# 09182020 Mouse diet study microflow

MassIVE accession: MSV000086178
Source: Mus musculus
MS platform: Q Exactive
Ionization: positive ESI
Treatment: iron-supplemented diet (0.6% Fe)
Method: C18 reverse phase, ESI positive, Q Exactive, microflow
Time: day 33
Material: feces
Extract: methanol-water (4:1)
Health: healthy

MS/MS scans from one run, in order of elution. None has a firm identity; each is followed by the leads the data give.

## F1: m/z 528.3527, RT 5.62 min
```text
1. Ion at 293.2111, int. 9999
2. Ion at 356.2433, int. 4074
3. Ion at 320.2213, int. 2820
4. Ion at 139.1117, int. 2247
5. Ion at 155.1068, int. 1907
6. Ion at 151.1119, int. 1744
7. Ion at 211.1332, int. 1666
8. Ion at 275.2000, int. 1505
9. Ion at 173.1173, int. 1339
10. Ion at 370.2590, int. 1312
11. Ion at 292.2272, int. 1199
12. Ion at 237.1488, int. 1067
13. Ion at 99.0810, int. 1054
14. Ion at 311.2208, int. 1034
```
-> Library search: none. Formula: undetermined. Low-mass fragments fit 173.1173 C9H17O3+, 155.1068 C9H15O2+, 151.1119 C10H15O+, 139.1117 C9H15O+, 99.0810 C6H11O+.

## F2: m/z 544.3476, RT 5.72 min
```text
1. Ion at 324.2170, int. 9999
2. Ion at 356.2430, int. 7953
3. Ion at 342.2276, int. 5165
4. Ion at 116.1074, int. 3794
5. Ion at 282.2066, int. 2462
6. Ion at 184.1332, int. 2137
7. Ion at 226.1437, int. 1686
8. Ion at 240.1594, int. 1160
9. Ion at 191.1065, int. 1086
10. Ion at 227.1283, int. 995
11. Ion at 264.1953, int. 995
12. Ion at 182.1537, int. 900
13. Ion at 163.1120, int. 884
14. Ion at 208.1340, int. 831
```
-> Likely formula C28H49NO9 ([M+H]+, ion C28H50NO9+).
Annotated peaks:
- 116.1074 C6H14NO+
- 163.1120 C11H15O+
- 182.1537 C11H20NO+
- 184.1332 C10H18NO2+
- 191.1065 C12H15O2+
- 208.1340 C12H18NO2+
- 226.1437 C12H20NO3+
- 227.1283 C12H19O4+
- 240.1594 C13H22NO3+
- 282.2066 C16H28NO3+
- 324.2170 C18H30NO4+
- 342.2276 C18H32NO5+
- 356.2430 C19H34NO5+

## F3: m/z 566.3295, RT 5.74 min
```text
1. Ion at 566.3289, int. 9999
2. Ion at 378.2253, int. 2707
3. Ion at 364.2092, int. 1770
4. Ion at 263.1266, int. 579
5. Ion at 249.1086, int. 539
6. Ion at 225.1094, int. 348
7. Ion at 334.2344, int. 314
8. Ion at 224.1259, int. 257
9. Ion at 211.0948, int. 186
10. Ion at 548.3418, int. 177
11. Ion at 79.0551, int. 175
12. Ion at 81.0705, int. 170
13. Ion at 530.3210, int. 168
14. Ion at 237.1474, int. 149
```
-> Likely formula C28H49NO9 ([M+Na]+, ion C28H49NNaO9+). Another ion of the same compound would help confirm this.
Annotated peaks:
- 79.0551 C6H7+
- 81.0705 C6H9+
- 211.0948 C9H16NaO4+
- 224.1259 C10H19NNaO3+
- 225.1094 C10H18NaO4+
- 237.1474 C12H22NaO3+
- 263.1266 C13H20NaO4+
- 364.2092 C18H31NNaO5+
- 378.2253 C19H33NNaO5+
- 566.3289 precursor

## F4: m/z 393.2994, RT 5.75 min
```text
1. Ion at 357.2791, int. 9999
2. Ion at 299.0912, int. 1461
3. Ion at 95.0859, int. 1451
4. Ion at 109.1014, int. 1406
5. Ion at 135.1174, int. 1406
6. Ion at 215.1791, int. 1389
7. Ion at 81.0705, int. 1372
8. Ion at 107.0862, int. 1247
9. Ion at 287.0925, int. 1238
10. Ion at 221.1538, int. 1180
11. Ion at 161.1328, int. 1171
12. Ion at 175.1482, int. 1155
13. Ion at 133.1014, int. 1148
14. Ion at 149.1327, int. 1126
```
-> Likely Deoxycholic acid, CC(CCC(=O)O)C1CCC2C3CCC4CC(O)CCC4(C)C3CC(O)C12C or a close isomer (C24H40O4, [M+H]+). Class: Steroids and steroid derivatives.
Possible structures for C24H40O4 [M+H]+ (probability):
- Deoxycholic acid, CC(CCC(=O)O)C1CCC2C3CCC4CC(O)CCC4(C)C3CC(O)C12C 0.31
- Hyodeoxycholic acid, CC(CCC(=O)O)C1CCC2C3CC(O)C4CC(O)CCC4(C)C3CCC12C 0.14
- 11beta,12beta-Dihydroxy-5beta-cholan-24-oic Acid, CC(CCC(=O)O)C1CCC2C3CCC4CCCCC4(C)C3C(O)C(O)C12C 0.07
- CC(CCC(=O)O)C1CCC2C1C(C)CC1C2C(O)CC2CC(O)CCC21C 0.06
- CC(CCC(=O)O)C1CCC2C3CCC4CC(O)CCC4(C)C3C(O)CC12C 0.06
- not listed 0.36
Annotated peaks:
- 81.0705 C6H9+
- 95.0859 C7H11+
- 107.0862 C8H11+
- 109.1014 C8H13+
- 149.1327 C11H17+
- 161.1328 C12H17+
- 175.1482 C13H19+
- 215.1791 C16H23+
- 221.1538 C14H21O2+
- 357.2791 C24H37O2+

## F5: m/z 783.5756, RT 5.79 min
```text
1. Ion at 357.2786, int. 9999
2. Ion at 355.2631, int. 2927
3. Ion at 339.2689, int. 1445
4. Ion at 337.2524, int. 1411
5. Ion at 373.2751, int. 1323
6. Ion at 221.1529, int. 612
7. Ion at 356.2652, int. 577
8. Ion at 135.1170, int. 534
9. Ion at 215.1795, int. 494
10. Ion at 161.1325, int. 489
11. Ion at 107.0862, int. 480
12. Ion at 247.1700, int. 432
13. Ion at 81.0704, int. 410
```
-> Best ion formula, uncertain: C48H79O8+.
Possible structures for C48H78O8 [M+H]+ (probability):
- CC(CCC(=O)O)C1CCC2C3C(O)CC4CC(OC(=O)CCC(C)C5CCC6C7C(O)CC8CC(O)CCC8(C)C7CC(O)C56C)CCC4(C)C3CCC12C 0.08
- CC(CCC(=O)OC1CCC2(C)C(C1)CC(O)C1C2CC(O)C2(C)C(C(C)CCC(=O)O)CCC12)C1CCC2C3CCC4CC(O)CCC4(C)C3CC(O)C12C 0.03
- not listed 0.89
Annotated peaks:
- 81.0704 C6H9+
- 107.0862 C8H11+
- 161.1325 C12H17+
- 215.1795 C16H23+
- 247.1700 C16H23O2+
- 337.2524 C24H33O+
- 339.2689 C24H35O+
- 355.2631 C24H35O2+
- 357.2786 C24H37O2+
- 373.2751 C24H37O3+

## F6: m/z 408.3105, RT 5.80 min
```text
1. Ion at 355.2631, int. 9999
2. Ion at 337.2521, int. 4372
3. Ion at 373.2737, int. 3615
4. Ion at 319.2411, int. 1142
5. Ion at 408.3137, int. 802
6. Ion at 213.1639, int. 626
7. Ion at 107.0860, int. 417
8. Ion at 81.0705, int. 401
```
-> Tentatively 7alpha-hydroxy-3-oxo-5beta-cholan-24-oate, CC(CCC(=O)O)C1CCC2C3C(O)CC4CC(=O)CCC4(C)C3CCC12C or a related isomer (C24H38O4, [M+NH4]+). Class: Steroids and steroid derivatives.
Possible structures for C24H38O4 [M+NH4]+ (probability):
- Apocholic acid, CC(CCC(=O)O)C1CCC2=C3CCC4CC(O)CCC4(C)C3CC(O)C21C 0.30
- 7alpha-hydroxy-3-oxo-5beta-cholan-24-oate, CC(CCC(=O)O)C1CCC2C3C(O)CC4CC(=O)CCC4(C)C3CCC12C 0.12
- not listed 0.58
Annotated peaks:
- 81.0705 C6H9+
- 107.0860 C8H11+
- 213.1639 C16H21+
- 355.2631 C24H35O2+
- 373.2737 C24H37O3+
- 408.3137 precursor

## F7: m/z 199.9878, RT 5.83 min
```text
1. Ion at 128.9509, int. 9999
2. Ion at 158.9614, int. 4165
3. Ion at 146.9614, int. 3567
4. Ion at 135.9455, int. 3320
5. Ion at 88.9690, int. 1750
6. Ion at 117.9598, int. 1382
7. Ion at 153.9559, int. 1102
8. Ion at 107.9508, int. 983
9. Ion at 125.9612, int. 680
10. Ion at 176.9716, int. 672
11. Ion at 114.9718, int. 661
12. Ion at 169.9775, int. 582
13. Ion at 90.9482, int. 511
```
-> Reads as inorganic or metal-containing ion.

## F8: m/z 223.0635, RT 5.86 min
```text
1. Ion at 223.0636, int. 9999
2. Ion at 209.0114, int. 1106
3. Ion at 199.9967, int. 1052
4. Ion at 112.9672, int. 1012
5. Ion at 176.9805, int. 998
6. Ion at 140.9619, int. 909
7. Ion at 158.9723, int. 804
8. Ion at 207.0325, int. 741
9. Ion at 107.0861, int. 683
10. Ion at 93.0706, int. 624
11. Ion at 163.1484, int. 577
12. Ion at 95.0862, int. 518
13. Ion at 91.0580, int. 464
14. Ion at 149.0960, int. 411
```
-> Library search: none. Formula: undetermined. Low-mass fragments fit 107.0861 C8H11+, 95.0862 C7H11+, 93.0706 C7H9+.

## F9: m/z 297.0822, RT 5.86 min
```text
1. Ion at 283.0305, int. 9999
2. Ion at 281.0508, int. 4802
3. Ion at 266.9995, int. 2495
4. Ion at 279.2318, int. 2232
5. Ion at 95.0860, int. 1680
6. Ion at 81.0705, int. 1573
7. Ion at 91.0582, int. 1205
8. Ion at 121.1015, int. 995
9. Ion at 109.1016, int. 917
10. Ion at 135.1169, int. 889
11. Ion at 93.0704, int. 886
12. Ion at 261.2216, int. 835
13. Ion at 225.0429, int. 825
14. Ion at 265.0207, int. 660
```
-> Reads as metal adduct ion. This scan alone may not settle the call.

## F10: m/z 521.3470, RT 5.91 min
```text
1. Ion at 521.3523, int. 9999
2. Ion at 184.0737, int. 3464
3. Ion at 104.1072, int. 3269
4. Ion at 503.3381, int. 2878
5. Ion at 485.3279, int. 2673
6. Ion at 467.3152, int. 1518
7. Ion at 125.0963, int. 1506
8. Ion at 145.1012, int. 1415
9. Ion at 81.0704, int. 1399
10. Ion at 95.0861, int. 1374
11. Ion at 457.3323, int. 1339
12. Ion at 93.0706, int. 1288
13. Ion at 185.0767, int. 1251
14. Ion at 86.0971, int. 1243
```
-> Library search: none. Formula: undetermined. Precursor loses H2O to 503.3381, 2 H2O to 485.3279, CH2O2 + H2O to 457.3323. Low-mass fragments fit 145.1012 C11H13+, 125.0963 C8H13O+, 104.1072 C5H14NO+, 95.0861 C7H11+, 93.0706 C7H9+, 86.0971 C5H12N+, 81.0704 C6H9+.

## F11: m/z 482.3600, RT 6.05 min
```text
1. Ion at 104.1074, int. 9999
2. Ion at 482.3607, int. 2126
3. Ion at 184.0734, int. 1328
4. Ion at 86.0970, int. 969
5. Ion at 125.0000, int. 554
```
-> Likely the lipid LPC O-16:0 (C24H52NO6P, [M+H]+).
Annotated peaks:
- 86.0970 C5H12N+
- 104.1074 C5H14NO+
- 125.0000 C2H6O4P+
- 184.0734 C5H15NO4P+
- 482.3607 precursor

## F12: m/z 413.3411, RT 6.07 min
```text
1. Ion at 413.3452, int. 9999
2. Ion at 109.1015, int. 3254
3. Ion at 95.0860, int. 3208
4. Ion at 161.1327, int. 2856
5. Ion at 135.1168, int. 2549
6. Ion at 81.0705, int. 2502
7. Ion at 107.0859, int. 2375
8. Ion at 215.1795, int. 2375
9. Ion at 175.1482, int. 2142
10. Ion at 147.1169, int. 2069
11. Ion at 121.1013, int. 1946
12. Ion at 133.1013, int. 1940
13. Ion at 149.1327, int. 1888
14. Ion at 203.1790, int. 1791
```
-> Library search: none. Ranked ion formulas (unconfirmed): C28H45O2+ (79% of fragment height). Assuming C28H45O2+: peaks explained: 215.1795 C16H23+, 203.1790 C15H23+, 175.1482 C13H19+, 161.1327 C12H17+, 149.1327 C11H17+, 109.1015 C8H13+, 107.0859 C8H11+, 95.0860 C7H11+, 81.0705 C6H9+.

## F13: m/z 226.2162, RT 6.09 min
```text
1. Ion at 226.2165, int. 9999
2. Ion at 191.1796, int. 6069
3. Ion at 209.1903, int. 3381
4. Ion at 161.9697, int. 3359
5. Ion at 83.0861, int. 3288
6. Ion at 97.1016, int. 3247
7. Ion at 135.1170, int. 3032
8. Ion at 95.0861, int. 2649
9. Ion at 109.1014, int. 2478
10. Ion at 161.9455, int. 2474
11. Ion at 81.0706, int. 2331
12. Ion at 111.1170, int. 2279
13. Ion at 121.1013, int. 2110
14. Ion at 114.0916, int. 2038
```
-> A weak lead: FA 14:1 amide, C14H27NO, [M+H]+.
Annotated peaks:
- 81.0706 C6H9+
- 83.0861 C6H11+
- 95.0861 C7H11+
- 97.1016 C7H13+
- 109.1014 C8H13+
- 111.1170 C8H15+
- 114.0916 C6H12NO+
- 191.1796 C14H23+
- 209.1903 C14H25O+
- 226.2165 precursor

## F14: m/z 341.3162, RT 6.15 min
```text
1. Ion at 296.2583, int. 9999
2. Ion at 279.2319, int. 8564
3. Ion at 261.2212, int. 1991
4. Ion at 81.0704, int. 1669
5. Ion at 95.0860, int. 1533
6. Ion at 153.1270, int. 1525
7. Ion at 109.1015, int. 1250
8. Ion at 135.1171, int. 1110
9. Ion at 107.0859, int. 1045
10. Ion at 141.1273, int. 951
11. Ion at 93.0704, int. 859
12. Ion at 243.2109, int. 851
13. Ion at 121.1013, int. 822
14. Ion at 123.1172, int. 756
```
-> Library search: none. Ranked ion formulas (unconfirmed): C20H41N2O2+ (63% of fragment height). Precursor loses C2H7N to 296.2583. Low-mass fragments fit 141.1273 C9H17O+, 123.1172 C9H15+, 109.1015 C8H13+, 107.0859 C8H11+, 95.0860 C7H11+, 93.0704 C7H9+, 81.0704 C6H9+.

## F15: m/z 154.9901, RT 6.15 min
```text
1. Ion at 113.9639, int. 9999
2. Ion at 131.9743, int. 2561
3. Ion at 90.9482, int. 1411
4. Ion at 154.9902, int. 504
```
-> Probably not a sample metabolite as such: iron adduct ion, FeC4H7N2O+.

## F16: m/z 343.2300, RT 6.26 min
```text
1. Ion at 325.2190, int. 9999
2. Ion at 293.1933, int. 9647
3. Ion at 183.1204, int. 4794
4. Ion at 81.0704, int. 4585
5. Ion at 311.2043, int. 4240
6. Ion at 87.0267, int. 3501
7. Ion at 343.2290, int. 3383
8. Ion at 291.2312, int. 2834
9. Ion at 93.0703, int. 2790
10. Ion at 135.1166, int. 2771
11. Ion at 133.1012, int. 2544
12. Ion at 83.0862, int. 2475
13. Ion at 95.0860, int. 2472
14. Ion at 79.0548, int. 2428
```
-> Best ion formula, uncertain: C19H35O3S+.
Annotated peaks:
- 79.0548 C6H7+
- 81.0704 C6H9+
- 83.0862 C6H11+
- 87.0267 C4H7S+
- 93.0703 C7H9+
- 95.0860 C7H11+
- 183.1204 C11H19S+
- 293.1933 C18H29OS+
- 311.2043 C18H31O2S+
- 343.2290 precursor

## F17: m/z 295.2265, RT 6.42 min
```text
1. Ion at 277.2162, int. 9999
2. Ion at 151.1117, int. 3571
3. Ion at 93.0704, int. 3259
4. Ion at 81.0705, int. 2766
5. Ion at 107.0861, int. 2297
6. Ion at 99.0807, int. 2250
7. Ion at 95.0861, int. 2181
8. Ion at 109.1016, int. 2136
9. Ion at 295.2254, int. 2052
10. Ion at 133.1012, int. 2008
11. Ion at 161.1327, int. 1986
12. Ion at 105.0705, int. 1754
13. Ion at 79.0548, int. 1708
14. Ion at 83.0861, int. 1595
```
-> Likely formula C18H30O3 ([M+H]+, ion C18H31O3+). Class: Fatty Acyls.
Annotated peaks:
- 79.0548 C6H7+
- 81.0705 C6H9+
- 83.0861 C6H11+
- 93.0704 C7H9+
- 95.0861 C7H11+
- 99.0807 C6H11O+
- 105.0705 C8H9+
- 107.0861 C8H11+
- 109.1016 C8H13+
- 151.1117 C10H15O+
- 161.1327 C12H17+
- 277.2162 C18H29O2+
- 295.2254 precursor

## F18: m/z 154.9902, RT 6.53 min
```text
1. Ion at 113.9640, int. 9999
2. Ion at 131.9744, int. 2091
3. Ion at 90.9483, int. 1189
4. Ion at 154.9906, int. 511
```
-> Reads as inorganic or metal-containing ion.

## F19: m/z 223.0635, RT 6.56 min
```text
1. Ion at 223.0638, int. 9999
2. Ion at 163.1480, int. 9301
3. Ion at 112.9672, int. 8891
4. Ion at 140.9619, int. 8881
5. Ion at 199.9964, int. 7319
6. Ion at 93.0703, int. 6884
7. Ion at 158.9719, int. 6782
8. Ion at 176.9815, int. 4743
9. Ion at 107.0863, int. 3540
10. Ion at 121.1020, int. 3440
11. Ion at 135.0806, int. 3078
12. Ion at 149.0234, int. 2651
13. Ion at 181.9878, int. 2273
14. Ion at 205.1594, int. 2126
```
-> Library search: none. Formula: undetermined. Low-mass fragments fit 135.0806 C9H11O+, 107.0863 C8H11+, 93.0703 C7H9+.

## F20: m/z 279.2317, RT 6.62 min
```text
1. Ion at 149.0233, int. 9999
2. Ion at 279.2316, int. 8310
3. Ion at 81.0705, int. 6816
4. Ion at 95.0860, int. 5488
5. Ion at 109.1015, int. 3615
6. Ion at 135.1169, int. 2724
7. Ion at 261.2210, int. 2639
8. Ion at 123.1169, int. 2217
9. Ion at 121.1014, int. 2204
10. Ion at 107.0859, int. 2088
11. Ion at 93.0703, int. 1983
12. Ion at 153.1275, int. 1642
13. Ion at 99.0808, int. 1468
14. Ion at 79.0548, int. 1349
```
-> The ion is C18H31O2+. Class: Fatty Acyls.
Annotated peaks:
- 79.0548 C6H7+
- 81.0705 C6H9+
- 93.0703 C7H9+
- 95.0860 C7H11+
- 99.0808 C6H11O+
- 107.0859 C8H11+
- 109.1015 C8H13+
- 123.1169 C9H15+
- 153.1275 C10H17O+
- 261.2210 C18H29O+
- 279.2316 precursor

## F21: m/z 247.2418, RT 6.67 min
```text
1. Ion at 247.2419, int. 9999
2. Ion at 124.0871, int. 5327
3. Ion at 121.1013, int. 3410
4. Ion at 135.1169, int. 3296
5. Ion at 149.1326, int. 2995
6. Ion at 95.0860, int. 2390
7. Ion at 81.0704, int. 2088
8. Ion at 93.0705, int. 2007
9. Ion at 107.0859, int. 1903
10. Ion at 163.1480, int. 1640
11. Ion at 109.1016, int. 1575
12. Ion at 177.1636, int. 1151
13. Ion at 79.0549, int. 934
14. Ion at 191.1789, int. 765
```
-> The ion is C18H31+.
Annotated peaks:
- 79.0549 C6H7+
- 81.0704 C6H9+
- 93.0705 C7H9+
- 95.0860 C7H11+
- 107.0859 C8H11+
- 109.1016 C8H13+
- 149.1326 C11H17+
- 163.1480 C12H19+
- 177.1636 C13H21+
- 191.1789 C14H23+
- 247.2419 precursor

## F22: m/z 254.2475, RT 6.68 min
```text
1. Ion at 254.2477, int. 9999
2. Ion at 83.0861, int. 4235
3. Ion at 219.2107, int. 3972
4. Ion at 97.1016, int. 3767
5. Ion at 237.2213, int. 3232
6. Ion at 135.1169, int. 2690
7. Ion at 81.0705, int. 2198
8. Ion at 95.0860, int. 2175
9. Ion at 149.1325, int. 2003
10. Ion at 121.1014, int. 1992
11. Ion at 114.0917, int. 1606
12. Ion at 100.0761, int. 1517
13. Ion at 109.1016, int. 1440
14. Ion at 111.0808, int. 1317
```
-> Likely formula C16H31NO ([M+H]+, ion C16H32NO+). Class: Fatty Acyls.
Annotated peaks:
- 81.0705 C6H9+
- 83.0861 C6H11+
- 95.0860 C7H11+
- 97.1016 C7H13+
- 100.0761 C5H10NO+
- 109.1016 C8H13+
- 111.0808 C7H11O+
- 114.0917 C6H12NO+
- 219.2107 C16H27+
- 237.2213 C16H29O+
- 254.2477 precursor

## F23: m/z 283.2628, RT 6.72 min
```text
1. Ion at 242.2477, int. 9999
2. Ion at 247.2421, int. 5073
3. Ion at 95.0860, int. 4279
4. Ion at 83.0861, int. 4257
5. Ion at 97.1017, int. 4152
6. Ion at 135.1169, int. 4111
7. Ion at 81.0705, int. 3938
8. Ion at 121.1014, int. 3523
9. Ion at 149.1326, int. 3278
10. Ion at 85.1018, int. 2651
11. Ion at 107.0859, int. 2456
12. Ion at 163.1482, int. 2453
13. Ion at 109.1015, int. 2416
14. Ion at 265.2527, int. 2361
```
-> The ion is C18H35O2+.
Annotated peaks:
- 81.0705 C6H9+
- 83.0861 C6H11+
- 85.1018 C6H13+
- 95.0860 C7H11+
- 97.1017 C7H13+
- 107.0859 C8H11+
- 109.1015 C8H13+
- 149.1326 C11H17+
- 247.2421 C18H31+
- 265.2527 C18H33O+

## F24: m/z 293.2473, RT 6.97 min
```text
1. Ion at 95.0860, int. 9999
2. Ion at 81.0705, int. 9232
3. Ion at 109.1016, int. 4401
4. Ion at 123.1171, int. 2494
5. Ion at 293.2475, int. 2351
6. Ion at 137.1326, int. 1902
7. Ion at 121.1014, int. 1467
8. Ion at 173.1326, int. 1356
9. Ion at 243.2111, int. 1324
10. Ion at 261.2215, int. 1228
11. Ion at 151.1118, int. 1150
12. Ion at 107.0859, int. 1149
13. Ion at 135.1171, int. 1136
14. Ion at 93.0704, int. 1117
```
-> A weak lead: FA 18:3 methyl ester, C19H32O2, [M+H]+.
Annotated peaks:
- 81.0705 C6H9+
- 93.0704 C7H9+
- 95.0860 C7H11+
- 107.0859 C8H11+
- 109.1016 C8H13+
- 123.1171 C9H15+
- 137.1326 C10H17+
- 151.1118 C10H15O+
- 243.2111 C18H27+
- 261.2215 C18H29O+
- 293.2475 precursor

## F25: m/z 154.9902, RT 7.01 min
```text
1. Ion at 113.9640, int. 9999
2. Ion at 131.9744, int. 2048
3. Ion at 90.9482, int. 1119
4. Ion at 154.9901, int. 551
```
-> Reads as inorganic or metal-containing ion.

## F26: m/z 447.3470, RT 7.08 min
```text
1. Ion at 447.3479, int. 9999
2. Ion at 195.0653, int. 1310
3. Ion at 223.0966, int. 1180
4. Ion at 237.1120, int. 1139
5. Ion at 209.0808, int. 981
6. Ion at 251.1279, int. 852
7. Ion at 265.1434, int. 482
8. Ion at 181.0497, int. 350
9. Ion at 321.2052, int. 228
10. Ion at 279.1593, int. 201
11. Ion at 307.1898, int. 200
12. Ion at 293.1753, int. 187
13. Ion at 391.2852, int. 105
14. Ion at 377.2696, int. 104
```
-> Best ion formula, uncertain: C28H47O4+.
Annotated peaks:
- 181.0497 C9H9O4+
- 195.0653 C10H11O4+
- 209.0808 C11H13O4+
- 223.0966 C12H15O4+
- 237.1120 C13H17O4+
- 251.1279 C14H19O4+
- 265.1434 C15H21O4+
- 279.1593 C16H23O4+
- 293.1753 C17H25O4+
- 377.2696 C23H37O4+
- 391.2852 C24H39O4+
- 447.3479 precursor

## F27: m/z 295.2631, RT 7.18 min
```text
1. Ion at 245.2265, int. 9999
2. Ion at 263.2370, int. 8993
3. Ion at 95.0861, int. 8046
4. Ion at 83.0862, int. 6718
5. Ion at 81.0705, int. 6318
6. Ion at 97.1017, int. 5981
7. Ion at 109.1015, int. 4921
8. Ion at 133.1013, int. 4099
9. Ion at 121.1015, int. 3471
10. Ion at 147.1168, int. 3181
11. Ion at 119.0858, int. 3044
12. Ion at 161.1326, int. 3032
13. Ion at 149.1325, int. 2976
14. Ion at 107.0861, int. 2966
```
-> Likely formula C19H34O2 ([M+H]+, ion C19H35O2+). Class: Fatty Acyls.
Annotated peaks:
- 81.0705 C6H9+
- 83.0862 C6H11+
- 95.0861 C7H11+
- 97.1017 C7H13+
- 107.0861 C8H11+
- 109.1015 C8H13+
- 119.0858 C9H11+
- 149.1325 C11H17+
- 161.1326 C12H17+
- 245.2265 C18H29+
- 263.2370 C18H31O+

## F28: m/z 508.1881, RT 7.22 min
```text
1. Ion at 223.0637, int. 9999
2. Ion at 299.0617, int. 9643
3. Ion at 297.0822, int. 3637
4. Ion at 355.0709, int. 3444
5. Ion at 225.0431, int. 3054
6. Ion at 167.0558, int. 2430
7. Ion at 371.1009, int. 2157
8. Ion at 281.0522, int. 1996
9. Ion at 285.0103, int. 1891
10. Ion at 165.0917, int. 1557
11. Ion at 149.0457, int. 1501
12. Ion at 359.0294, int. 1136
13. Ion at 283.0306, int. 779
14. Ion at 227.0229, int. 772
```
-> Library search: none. Formula: undetermined. Low-mass fragments fit 165.0917 C10H13O2+, 149.0457 C6H5N4O+.

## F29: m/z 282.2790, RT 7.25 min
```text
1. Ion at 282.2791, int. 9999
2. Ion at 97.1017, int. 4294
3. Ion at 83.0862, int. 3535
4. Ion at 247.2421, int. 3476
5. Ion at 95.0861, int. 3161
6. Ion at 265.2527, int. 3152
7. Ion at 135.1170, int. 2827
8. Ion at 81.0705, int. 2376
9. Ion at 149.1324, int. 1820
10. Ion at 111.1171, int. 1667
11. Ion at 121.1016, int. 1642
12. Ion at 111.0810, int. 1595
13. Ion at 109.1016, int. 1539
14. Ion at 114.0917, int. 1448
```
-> A weak lead: FA 18:1 amide, C18H35NO, [M+H]+.
Annotated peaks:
- 81.0705 C6H9+
- 83.0862 C6H11+
- 95.0861 C7H11+
- 97.1017 C7H13+
- 109.1016 C8H13+
- 111.0810 C7H11O+
- 111.1171 C8H15+
- 114.0917 C6H12NO+
- 149.1324 C11H17+
- 247.2421 C18H31+
- 265.2527 C18H33O+
- 282.2791 precursor
